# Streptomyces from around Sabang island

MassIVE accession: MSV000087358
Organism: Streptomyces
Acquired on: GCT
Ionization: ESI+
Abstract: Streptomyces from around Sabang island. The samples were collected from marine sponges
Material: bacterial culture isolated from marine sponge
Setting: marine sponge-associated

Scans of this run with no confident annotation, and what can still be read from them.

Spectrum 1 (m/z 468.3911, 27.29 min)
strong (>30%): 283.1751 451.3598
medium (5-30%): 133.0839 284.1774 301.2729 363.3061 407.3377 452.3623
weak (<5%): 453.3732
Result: Tentative composition C24H54NO7+. This spectrum alone may not be enough to confirm it.

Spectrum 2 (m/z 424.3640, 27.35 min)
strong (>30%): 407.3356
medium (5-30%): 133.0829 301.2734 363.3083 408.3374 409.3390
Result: Tentatively Laureth-5, CCCCCCCCCCCCOCCOCCOCCOCCOCCO or a related isomer (C22H46O6, [M+NH4]+). Class: Organooxygen compounds. (p = 0.66).
Ranked candidates for C22H46O6 [M+NH4]+: Laureth-5, CCCCCCCCCCCCOCCOCCOCCOCCOCCO 66%; CC(C)CCCCCCCCCOCCOCCOCCOCCOCCO 4%; CCCCCC(C)CCCCCOCCOCCOCCOCCOCCO 3%; CCCCCCC(C)CCCCOCCOCCOCCOCCOCCO 3%; not listed 24%
Peak formulas, by exact mass: 407.3356 C22H47O6+ (NH3 lost)

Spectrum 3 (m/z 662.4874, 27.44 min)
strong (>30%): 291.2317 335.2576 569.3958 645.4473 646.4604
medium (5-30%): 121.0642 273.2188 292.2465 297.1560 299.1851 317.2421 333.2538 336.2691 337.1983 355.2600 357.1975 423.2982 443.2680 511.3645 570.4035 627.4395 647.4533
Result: Tentative composition C35H68NO10+. A better scan would help confirm this.

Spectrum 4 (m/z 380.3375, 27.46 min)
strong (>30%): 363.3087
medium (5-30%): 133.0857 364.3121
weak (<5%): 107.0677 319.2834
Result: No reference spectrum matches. Ranked ion formulas (unconfirmed): C24H46NS+ (score 0.10, explains 39%). Losses from the precursor: NH3 to 363.3087.

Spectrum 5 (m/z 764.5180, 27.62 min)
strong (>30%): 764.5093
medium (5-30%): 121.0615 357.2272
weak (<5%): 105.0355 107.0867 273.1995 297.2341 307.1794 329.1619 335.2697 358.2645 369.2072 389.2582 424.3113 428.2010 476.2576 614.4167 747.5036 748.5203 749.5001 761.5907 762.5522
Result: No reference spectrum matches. No confident formula. Small ions: 107.0867 C8H11+.

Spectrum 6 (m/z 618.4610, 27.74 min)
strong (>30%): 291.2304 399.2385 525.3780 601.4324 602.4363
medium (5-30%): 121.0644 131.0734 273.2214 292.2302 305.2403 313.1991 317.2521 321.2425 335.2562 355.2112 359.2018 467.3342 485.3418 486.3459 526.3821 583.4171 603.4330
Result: Ion C33H64NO9+, likely [M+NH4]+ of C33H60O9; structure open.

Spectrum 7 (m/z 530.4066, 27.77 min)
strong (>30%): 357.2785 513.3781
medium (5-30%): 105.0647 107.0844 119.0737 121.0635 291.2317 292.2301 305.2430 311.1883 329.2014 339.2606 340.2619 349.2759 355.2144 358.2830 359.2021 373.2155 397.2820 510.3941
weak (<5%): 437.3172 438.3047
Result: Tentative composition C29H56NO7+. A better scan would help confirm this. Much of the strong signal is not assigned to this ion.

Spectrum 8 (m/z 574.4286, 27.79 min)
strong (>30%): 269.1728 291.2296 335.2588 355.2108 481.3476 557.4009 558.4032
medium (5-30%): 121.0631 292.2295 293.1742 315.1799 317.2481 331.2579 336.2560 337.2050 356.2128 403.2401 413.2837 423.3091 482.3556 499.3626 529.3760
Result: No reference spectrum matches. No confident formula. Losses from the precursor: NH3 to 557.4009.

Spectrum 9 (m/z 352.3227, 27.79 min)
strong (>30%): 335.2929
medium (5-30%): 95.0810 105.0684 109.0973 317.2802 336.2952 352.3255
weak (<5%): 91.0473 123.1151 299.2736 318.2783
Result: Tentative composition C22H42NO2+. This spectrum alone may not be enough to confirm it. (p = 0.56).
Peak formulas, by exact mass: 352.3255 precursor; 335.2929 C22H39O2+ (NH3 lost); 318.2783 C21H36NO+ (CH6O lost); 299.2736 C22H35+ (2 H2O + NH3 lost)

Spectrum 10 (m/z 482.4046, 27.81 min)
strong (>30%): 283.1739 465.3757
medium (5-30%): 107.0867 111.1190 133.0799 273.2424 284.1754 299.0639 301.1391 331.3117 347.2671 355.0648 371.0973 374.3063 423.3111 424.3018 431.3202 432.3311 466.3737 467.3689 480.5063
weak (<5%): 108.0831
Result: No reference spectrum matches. No confident formula. Losses from the precursor: NH3 to 465.3757. Small ions: 107.0867 C8H11+.

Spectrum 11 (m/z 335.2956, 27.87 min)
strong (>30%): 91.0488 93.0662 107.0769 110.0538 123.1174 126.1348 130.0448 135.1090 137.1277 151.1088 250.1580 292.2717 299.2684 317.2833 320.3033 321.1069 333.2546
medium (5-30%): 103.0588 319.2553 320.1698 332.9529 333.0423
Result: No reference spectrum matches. No confident formula. Losses from the precursor: H2O to 317.2833. Small ions: 123.1174 C9H15+.

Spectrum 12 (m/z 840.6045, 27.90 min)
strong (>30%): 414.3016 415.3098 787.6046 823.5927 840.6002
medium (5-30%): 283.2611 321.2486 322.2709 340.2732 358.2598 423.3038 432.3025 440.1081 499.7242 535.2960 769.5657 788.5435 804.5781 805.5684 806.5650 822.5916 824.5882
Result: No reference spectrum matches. No confident formula. Losses from the precursor: H2O to 822.5916, H2O + NH3 to 805.5684, 2 H2O to 804.5781.

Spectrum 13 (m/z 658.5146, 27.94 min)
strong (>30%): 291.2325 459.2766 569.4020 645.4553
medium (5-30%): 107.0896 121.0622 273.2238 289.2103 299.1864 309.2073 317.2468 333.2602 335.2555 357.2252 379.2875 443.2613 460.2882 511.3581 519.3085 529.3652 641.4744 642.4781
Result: Tentative composition C33H72NO11+. This spectrum alone may not be enough to confirm it.

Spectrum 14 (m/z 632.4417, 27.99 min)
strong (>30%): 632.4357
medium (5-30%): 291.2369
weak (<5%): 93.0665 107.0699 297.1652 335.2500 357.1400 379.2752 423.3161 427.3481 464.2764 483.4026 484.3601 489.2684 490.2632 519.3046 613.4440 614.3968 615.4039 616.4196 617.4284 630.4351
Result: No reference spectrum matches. No confident formula. Small ions: 107.0699 C4H11O3+.

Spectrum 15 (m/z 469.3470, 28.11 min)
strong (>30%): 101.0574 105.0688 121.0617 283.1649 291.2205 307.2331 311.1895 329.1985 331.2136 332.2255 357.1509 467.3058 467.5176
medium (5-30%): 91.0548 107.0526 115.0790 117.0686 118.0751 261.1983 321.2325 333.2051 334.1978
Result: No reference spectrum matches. No confident formula. Small ions: 91.0548 C7H7+.

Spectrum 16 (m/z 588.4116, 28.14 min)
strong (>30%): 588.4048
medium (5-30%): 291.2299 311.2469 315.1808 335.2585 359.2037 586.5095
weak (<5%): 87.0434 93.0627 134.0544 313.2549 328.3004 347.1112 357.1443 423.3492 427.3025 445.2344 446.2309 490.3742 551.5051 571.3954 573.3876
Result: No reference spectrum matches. No confident formula. Small ions: 87.0434 C4H7O2+.

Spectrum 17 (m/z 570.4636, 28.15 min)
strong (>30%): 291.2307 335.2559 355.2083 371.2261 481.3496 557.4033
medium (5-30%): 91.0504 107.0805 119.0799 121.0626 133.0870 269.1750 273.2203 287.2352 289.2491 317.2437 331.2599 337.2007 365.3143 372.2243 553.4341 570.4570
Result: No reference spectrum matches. No confident formula. Losses from the precursor: NH3 to 553.4341. Small ions: 133.0870 C6H13O3+.

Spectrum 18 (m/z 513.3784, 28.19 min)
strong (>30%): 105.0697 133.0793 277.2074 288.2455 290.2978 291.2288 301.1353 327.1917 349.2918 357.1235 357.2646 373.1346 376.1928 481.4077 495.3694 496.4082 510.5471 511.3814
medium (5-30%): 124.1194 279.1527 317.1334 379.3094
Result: Tentative composition C29H53O7+. Another ion of the same compound would help confirm this. Much of the strong signal is not assigned to this ion.

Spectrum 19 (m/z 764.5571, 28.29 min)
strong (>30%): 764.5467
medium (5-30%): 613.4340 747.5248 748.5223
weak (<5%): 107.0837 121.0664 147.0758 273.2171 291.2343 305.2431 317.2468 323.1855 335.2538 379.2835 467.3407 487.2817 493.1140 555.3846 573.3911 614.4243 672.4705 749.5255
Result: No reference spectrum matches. No confident formula. Losses from the precursor: NH3 to 747.5248. Small ions: 147.0758 C5H11N2O3+.

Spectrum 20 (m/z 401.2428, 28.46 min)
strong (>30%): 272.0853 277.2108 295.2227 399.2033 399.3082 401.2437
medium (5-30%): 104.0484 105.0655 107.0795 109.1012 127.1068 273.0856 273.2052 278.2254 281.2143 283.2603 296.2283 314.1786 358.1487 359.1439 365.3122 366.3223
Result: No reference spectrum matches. No confident formula. Small ions: 109.1012 C8H13+, 105.0655 C3H9N2O2+.

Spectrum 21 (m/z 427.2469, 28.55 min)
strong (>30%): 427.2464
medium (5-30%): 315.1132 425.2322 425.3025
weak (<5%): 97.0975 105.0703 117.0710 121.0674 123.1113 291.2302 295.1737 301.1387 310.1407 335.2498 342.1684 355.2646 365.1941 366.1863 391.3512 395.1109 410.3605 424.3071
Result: Tentative composition C24H36NaO5+.

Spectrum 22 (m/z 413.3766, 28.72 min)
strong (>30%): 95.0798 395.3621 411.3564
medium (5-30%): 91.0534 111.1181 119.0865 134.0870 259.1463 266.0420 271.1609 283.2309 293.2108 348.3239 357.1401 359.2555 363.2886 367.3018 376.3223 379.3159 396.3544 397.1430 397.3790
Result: Tentative composition C24H49N2O3+.
